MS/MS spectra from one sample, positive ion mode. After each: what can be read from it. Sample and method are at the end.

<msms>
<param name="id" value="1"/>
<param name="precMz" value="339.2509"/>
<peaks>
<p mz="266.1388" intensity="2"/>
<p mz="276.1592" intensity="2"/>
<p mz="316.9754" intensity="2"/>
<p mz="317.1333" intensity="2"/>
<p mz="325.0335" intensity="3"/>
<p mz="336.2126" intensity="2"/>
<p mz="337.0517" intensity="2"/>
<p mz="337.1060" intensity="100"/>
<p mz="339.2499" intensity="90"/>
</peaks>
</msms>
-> Tentative composition C18H36NaO4+. This scan alone may not settle the call. Elutes at 4.9 min.

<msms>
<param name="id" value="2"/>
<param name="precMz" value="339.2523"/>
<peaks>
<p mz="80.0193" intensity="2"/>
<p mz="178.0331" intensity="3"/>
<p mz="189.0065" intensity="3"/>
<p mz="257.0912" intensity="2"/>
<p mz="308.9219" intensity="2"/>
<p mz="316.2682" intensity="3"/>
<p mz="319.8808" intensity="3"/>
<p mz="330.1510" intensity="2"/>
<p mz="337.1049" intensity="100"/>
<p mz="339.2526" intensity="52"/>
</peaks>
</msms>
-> Tentative composition C18H36NaO4+. This scan alone may not settle the call. Some main peaks are unassigned, so the spectrum may be mixed. Elutes at 4.9 min.

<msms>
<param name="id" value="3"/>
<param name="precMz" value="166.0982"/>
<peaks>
<p mz="84.0412" intensity="10"/>
<p mz="84.9603" intensity="22"/>
<p mz="102.9714" intensity="14"/>
<p mz="124.0646" intensity="7"/>
<p mz="124.0873" intensity="100" label="C6H10N3+ (loss of C2H2O)"/>
<p mz="125.0807" intensity="12"/>
<p mz="125.9862" intensity="8"/>
<p mz="142.0412" intensity="8"/>
<p mz="143.9957" intensity="13"/>
<p mz="148.0907" intensity="10"/>
<p mz="162.0062" intensity="5"/>
<p mz="166.0992" intensity="48" label="C8H12N3O+ (precursor)"/>
</peaks>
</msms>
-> Likely formula C8H11N3O ([M+H]+, ion C8H12N3O+). This scan alone may not settle the call. Confidence 0.78. Elutes at 5.0 min.
Chance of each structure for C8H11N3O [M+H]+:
- 0.27 N-(4,6-dimethylpyrimidin-2-yl)acetamide, CC(=O)Nc1nc(C)cc(C)n1
- 0.73 something else

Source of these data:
Organism or sample type: Homo sapiens
MS platform: impact
Preparation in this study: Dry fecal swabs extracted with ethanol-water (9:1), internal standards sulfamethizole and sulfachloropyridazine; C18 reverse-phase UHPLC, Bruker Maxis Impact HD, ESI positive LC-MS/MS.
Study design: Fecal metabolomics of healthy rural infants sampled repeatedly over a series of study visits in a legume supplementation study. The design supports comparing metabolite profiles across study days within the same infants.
This injection: extract: ethanol-water (9:1); method: C18 reverse phase, ESI positive, Maxis Impact HD; material: feces; time: day 6; clinical group: healthy
Project: Malawi Legume Study
